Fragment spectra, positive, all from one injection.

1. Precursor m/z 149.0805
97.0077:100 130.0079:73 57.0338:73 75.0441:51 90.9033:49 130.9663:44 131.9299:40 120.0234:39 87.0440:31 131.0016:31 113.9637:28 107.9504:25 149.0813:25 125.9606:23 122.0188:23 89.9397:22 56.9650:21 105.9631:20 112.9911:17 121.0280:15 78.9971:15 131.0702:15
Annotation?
Composition C6H13O4+; not identified further. Much of the strong signal is not assigned to this ion. RT 1.9 min.

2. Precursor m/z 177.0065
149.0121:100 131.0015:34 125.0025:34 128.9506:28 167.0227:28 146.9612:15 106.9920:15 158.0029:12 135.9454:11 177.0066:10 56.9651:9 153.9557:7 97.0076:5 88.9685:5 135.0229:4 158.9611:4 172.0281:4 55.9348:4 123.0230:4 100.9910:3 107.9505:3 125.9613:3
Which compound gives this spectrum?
Likely calcium adduct ion: CaC5H8NO2Na+. Confidence 0.93. RT 1.6 min.

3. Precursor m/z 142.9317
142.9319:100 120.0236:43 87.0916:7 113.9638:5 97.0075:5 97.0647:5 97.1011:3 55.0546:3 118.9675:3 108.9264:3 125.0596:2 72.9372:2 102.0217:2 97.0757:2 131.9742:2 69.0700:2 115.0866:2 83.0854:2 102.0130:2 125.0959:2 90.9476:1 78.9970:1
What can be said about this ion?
Unknown. RT 0.7 min.

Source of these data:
Instrument: Q Exactive
Run type: blank
Method: LC-MS/MS, Q Exactive, DDA
Study: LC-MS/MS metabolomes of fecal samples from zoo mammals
